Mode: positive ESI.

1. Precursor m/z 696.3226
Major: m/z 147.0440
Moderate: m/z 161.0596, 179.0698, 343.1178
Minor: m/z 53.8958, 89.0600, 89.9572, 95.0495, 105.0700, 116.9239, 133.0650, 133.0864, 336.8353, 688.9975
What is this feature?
Tentative formulas, best first: C34H50NO14+ (69% of fragment height). Low-mass fragments fit 105.0700 C8H9+, 95.0495 C6H7O+, 89.0600 C4H9O2+. Retention time: 7.3 min.

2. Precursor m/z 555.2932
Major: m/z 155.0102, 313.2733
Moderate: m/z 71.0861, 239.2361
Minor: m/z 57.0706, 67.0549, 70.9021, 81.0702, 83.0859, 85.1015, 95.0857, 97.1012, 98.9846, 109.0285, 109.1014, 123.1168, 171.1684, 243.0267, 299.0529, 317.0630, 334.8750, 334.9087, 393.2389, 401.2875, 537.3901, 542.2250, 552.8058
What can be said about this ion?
Tentatively the lipid LPI 16:0 (C25H49O12P, [M+H-H2O]+). Confidence 0.68. Retention time: 7.3 min.
Assigned peaks: m/z 317.0630 C9H18O10P+; m/z 313.2733 C19H37O3+; m/z 155.0102 C3H8O5P+; m/z 123.1168 C9H15+; m/z 109.1014 C8H13+; m/z 98.9846 H4O4P+; m/z 97.1012 C7H13+; m/z 95.0857 C7H11+; m/z 85.1015 C6H13+; m/z 83.0859 C6H11+; m/z 81.0702 C6H9+; m/z 71.0861 C5H11+; m/z 57.0706 C4H9+

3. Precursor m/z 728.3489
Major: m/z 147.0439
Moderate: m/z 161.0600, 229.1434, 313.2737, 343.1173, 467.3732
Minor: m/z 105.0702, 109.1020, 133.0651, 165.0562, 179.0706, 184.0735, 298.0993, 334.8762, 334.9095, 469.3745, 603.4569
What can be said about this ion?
Tentative formulas, best first: C35H54NO15+ (77% of fragment height). Low-mass fragments fit 105.0702 C8H9+. Retention time: 7.3 min.

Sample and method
Source: Viburnum dentatum
Instrument: Orbitrap Fusion
Sample metadata: setting: botanical garden, adult live plants; material: leaf
Data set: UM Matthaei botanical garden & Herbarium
Keywords: Plant peptides
Repository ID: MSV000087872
